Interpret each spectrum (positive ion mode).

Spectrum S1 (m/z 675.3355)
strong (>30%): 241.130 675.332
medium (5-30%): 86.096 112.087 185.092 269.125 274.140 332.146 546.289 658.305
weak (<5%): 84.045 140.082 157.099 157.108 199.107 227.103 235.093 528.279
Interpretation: Ion C27H47N8O12+, likely [M+H]+ of C27H46N8O12; structure open. Class: Polypeptides. Eluted at 36 s.
Possible structures for C27H46N8O12 [M+H]+ (probability): 9% CCC(C)C(NC(=O)C(CCC(=O)O)NC(=O)C(N)CCCNC(=N)N)C(=O)NC(CCC(=O)O)C(=O)NC(CCC(=O)O)C(=O)O (in silico) | 8% CC(C)CC(NC(=O)C(CCC(=O)O)NC(=O)C(N)CCCN=C(N)N)C(=O)NC(CCC(=O)O)C(=O)NC(CCC(=O)O)C(=O)O | 83% something else

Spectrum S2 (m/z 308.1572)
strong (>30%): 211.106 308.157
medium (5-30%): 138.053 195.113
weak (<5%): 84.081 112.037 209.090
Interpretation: Fragments: 211.106 C8H16N2NaO3+, 209.090 C8H14N2NaO3+, 195.113 C10H15N2O2+, 138.053 C5H9NNaO2+, 112.037 C3H7NNaO2+, 84.081 C5H10N+. Ion C13H23N3NaO4+, likely [M+Na]+ of C13H23N3O4; structure open. Eluted at 30 s.
Possible structures for C13H23N3O4 [M+Na]+ (probability): 49% Ala-Val-Pro, CC(N)C(=O)NC(C(=O)N1CCCC1C(=O)O)C(C)C | 51% something else

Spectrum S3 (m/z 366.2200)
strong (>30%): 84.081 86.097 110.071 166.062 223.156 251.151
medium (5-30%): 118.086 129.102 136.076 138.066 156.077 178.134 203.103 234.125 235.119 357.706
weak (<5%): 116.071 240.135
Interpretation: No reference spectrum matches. No formula scored well. Low-mass fragments fit 118.086 C5H12NO2+, 86.097 C5H12N+, 84.081 C5H10N+. Often a marker: 86.097 (leucine or isoleucine immonium), 84.081 (lysine or pipecolate immonium); isomers are possible. Eluted at 50 s.

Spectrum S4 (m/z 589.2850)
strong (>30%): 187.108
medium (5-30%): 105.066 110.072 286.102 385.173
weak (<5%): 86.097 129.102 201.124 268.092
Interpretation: Ion C24H41N6O11+, likely [M+H]+ of C24H40N6O11; structure open. Class: Carboxylic acids and derivatives. A better scan would help confirm this. Eluted at 54 s.

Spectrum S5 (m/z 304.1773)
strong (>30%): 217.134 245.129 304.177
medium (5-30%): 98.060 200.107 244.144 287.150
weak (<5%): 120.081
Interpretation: Assigned ions: 287.150 C15H19N4O2+, 245.129 C14H17N2O2+, 244.144 C14H18N3O+, 217.134 C13H17N2O+, 200.107 C13H14NO+, 98.060 C5H8NO+. Likely N=C(N)NCCCC1NC(=O)C(Cc2ccccc2)NC1=O or a close isomer (C15H21N5O2, [M+H]+). Class: Carboxylic acids and derivatives. Eluted at 56 s.
Possible structures for C15H21N5O2 [M+H]+ (probability): 75% N=C(N)NCCCC1NC(=O)C(Cc2ccccc2)NC1=O | 25% something else

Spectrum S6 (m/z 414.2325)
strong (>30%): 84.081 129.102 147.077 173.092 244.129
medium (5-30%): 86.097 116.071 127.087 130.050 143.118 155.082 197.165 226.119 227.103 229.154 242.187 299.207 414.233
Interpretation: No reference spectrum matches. No formula scored well. Low-mass fragments fit 130.050 C5H8NO3+, 116.071 C5H10NO2+, 86.097 C5H12N+, 84.081 C5H10N+. Often a marker: 86.097 (leucine or isoleucine immonium), 84.081 (lysine or pipecolate immonium); isomers are possible. Eluted at 58 s.

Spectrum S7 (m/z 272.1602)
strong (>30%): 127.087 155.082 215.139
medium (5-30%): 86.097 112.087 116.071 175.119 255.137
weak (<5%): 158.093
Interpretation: Fragments: 215.139 C10H19N2O3+, 155.082 C7H11N2O2+, 127.087 C6H11N2O+, 86.097 C5H12N+. Likely Gly-Pro-Val, CC(C)C(NC(=O)C1CCCN1C(=O)CN)C(=O)O or a close isomer (C12H21N3O4, [M+H]+). Class: Polypeptides. Eluted at 32 s.
Possible structures for C12H21N3O4 [M+H]+ (probability): 72% Gly-Pro-Val, CC(C)C(NC(=O)C1CCCN1C(=O)CN)C(=O)O | 28% something else

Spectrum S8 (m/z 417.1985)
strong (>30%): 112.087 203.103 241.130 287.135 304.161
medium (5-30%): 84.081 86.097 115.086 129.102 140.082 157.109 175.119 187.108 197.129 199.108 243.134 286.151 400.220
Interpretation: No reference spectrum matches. No formula scored well. Low-mass fragments fit 115.086 C5H11N2O+, 86.097 C5H12N+, 84.081 C5H10N+. Eluted at 30 s.

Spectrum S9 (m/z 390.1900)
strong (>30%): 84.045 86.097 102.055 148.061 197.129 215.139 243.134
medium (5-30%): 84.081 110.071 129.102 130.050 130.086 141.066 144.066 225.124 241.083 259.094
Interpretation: Tentatively Glu-Leu-Glu, CC(C)CC(NC(=O)C(N)CCC(=O)O)C(=O)NC(CCC(=O)O)C(=O)O or a related isomer (C16H27N3O8, [M+H]+). Class: Polypeptides. A better scan would help confirm this. Eluted at 33 s.
Possible structures for C16H27N3O8 [M+H]+ (probability): 56% Glu-Leu-Glu, CC(C)CC(NC(=O)C(N)CCC(=O)O)C(=O)NC(CCC(=O)O)C(=O)O | 4% Glu-Ile-Glu, CCC(C)C(NC(=O)C(N)CCC(=O)O)C(=O)NC(CCC(=O)O)C(=O)O | 40% something else

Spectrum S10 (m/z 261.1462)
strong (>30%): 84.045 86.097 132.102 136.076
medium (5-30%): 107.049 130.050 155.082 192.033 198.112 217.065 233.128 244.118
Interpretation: Assigned ions: 132.102 C6H14NO2+, 86.097 C5H12N+. Tentatively gamma-Glutamylleucine, CC(C)CC(NC(=O)CCC(N)C(=O)O)C(=O)O or a related isomer (C11H20N2O5, [M+H]+). Eluted at 59 s.
Possible structures for C11H20N2O5 [M+H]+ (probability): 37% gamma-Glutamylleucine, CC(C)CC(NC(=O)CCC(N)C(=O)O)C(=O)O | 11% gamma-Glu-Ile, CCC(C)C(NC(=O)CCC(N)C(=O)O)C(=O)O | 3% 2-[[(4S)-4-amino-4-carboxybutanoyl]amino]hexanoic acid, CCCCC(NC(=O)CCC(N)C(=O)O)C(=O)O | 49% something else

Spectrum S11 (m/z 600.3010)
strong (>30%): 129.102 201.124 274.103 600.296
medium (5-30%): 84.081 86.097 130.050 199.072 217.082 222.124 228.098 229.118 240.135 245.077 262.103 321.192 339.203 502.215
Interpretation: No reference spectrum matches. No formula scored well. Low-mass fragments fit 130.050 C5H8NO3+, 86.097 C5H12N+, 84.081 C5H10N+. Often a marker: 84.081 (lysine or pipecolate immonium); isomers are possible. Eluted at 34 s.

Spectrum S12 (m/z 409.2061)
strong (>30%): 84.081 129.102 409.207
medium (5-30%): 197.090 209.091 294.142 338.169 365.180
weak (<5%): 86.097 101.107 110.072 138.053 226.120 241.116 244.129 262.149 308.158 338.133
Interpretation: Ion C17H30N4NaO6+, likely [M+Na]+ of C17H30N4O6; structure open. Eluted at 33 s.
Possible structures for C17H30N4O6 [M+Na]+ (probability): 12% CC(NC(=O)C1CCCN1C(=O)C(NC(=O)C(N)C(C)O)C(C)C)C(=O)O (in silico) | 6% CC(C)C(NC(=O)C(N)C(C)O)C(=O)N1CCCC1C(=O)N(C)CC(=O)O | 82% something else

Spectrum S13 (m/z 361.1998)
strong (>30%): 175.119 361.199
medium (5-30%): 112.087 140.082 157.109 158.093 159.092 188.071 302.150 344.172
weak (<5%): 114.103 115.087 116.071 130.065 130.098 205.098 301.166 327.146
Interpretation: Tentatively N=C(N)NCCCC(N)C(=O)NC(Cc1c[nH]c2ccccc12)C(=O)O or a related isomer (C17H24N6O3, [M+H]+). Class: Carboxylic acids and derivatives. Eluted at 54 s.
Possible structures for C17H24N6O3 [M+H]+ (probability): 57% N=C(N)NCCCC(N)C(=O)NC(Cc1c[nH]c2ccccc12)C(=O)O | 5% NC(N)=NCCCC(N)C(=O)OC(=O)C(N)Cc1c[nH]c2ccccc12 | 38% something else

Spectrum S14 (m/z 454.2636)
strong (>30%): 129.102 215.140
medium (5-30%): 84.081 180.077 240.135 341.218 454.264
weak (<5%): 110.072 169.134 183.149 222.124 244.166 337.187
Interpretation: Ion C21H36N5O6+, likely [M+H]+ of C21H35N5O6; structure open. Class: Polypeptides. A better scan would help confirm this. Eluted at 38 s.
Possible structures for C21H35N5O6 [M+H]+ (probability): 18% CC(C)C(NC(=O)C1CCCN1C(=O)C(CCCCN)NC(=O)C1CCC(=O)N1)C(=O)O (in silico) | 82% something else

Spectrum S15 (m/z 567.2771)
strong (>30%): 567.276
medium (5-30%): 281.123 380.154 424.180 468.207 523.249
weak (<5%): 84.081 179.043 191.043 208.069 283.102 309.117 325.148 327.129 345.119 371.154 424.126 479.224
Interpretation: Assigned ions: 191.043 C7H8N2NaO3+, 84.081 C5H10N+. Ion C23H40N6NaO9+, likely [M+Na]+ of C23H40N6O9; structure open. Eluted at 59 s.
Possible structures for C23H40N6O9 [M+Na]+ (probability): 18% CC(C)C(NC(=O)C1CCCN1C(=O)C(NC(=O)C(CCC(N)=O)NC(=O)C(N)C(C)O)C(C)O)C(=O)O (in silico) | 82% something else

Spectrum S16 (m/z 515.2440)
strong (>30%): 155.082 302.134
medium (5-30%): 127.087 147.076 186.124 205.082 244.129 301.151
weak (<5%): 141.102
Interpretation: Ion C21H35N6O9+, likely [M+H]+ of C21H34N6O9; structure open. Class: Carboxylic acids and derivatives. A better scan would help confirm this. Eluted at 42 s.
Possible structures for C21H34N6O9 [M+H]+ (probability): 17% CC(C)C(NC(=O)C(N)CC(N)=O)C(=O)N1CCCC1C(=O)NCC(=O)NC(CCC(=O)O)C(=O)O (in silico) | 83% something else

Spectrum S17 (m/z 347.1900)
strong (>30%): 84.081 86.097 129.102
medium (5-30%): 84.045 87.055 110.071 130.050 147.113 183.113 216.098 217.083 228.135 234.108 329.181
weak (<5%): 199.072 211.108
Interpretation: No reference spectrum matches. No formula scored well. Losses from the precursor: H2O to 329.181. Low-mass fragments fit 130.050 C5H8NO3+, 87.055 C3H7N2O+, 86.097 C5H12N+, 84.081 C5H10N+, 84.045 C4H6NO+. Often a marker: 86.097 (leucine or isoleucine immonium), 84.081 (lysine or pipecolate immonium); isomers are possible. Eluted at 30 s.

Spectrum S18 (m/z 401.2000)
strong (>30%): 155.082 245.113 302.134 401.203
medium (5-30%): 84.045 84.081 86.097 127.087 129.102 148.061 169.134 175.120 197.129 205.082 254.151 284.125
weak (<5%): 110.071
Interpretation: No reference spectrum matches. No formula scored well. Low-mass fragments fit 86.097 C5H12N+, 84.081 C5H10N+, 84.045 C4H6NO+. Often a marker: 86.097 (leucine or isoleucine immonium); isomers are possible. Eluted at 31 s.

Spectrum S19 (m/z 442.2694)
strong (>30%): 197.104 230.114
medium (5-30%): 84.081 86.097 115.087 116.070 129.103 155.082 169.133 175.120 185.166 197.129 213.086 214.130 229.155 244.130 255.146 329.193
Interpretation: Fragment formulas: 230.114 C9H16N3O4+, 229.155 C11H21N2O3+, 214.130 C8H16N5O2+, 213.086 C9H13N2O4+, 129.103 C6H13N2O+, 86.097 C5H12N+. Ion C20H36N5O6+, likely [M+H]+ of C20H35N5O6; structure open. Eluted at 33 s.

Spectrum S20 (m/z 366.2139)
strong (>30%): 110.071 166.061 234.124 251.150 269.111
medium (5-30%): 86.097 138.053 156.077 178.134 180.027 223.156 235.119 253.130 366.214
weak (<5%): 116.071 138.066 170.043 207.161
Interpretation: Tentatively CC(C)CC(N)C(=O)NC(Cc1cnc[nH]1)C(=O)N1CCCC1C(=O)O or a related isomer (C17H27N5O4, [M+H]+). Eluted at 31 s.
Possible structures for C17H27N5O4 [M+H]+ (probability): 39% CC(C)CC(N)C(=O)NC(Cc1cnc[nH]1)C(=O)N1CCCC1C(=O)O | 17% CCC(C)C(N)C(=O)NC(Cc1cnc[nH]1)C(=O)N1CCCC1C(=O)O | 44% something else

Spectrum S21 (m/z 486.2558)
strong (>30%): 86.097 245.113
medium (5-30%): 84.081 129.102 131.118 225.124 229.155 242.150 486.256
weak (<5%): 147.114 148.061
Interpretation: Best ion formula, uncertain: C21H36N5O8+. A better scan would help confirm this. Eluted at 37 s.

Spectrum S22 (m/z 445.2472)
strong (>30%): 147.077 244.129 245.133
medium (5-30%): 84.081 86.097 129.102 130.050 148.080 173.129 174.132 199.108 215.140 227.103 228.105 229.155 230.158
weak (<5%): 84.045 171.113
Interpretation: Best ion formula, uncertain: C19H34N5O7+. The selected precursor is its M+1 isotope peak. Eluted at 48 s.

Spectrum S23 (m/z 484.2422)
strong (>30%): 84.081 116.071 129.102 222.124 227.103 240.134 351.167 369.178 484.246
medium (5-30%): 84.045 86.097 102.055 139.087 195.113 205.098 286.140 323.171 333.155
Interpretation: Ion C21H34N5O8+, likely [M+H]+ of C21H33N5O8; structure open. Eluted at 32 s.
Possible structures (probability): 7% NCCCCC(NC(=O)C1CCC(=O)N1)C(=O)NC(CCC(=O)O)C(=O)N1CCCC1C(=O)O as [M+H]+ (in silico) | 5% NCCCCC(NC(=O)C(N)CCC(=O)O)C(=O)NC(CCC(=O)O)C(=O)N1CCCC1C(=O)O as [M+H-H2O]+ (in silico) | 88% something else

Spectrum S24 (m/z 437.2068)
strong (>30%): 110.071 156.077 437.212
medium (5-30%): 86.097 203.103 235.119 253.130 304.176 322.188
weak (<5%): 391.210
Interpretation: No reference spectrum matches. Formula candidates: C25H29N2O5+ 0.21. Low-mass fragments fit 86.097 C5H12N+. Often a marker: 86.097 (leucine or isoleucine immonium); isomers are possible. Eluted at 35 s.

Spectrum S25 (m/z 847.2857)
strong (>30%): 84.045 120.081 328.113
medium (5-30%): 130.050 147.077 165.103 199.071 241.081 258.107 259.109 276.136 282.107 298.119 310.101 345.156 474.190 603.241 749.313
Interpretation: Best ion formula, uncertain: C32H48N8O17P+. Eluted at 35 s.

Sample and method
Organism or sample type: Bacillus subtilis
Instrument: Q Exactive
Preparation in this study: Cultures in LB at 30 C for 18 h; cells quenched in cold methanol, sonicated, dried, resuspended in 50% methanol with 1% formic acid; C18 Kinetex column, Q-Exactive positive DDA, resolution 17,500.
Sample metadata: strain: NCBI 3610; material: whole cells; medium: LB; genotype: srfAA knockout
Project: Bacilus subtilis fungus interaction II
MassIVE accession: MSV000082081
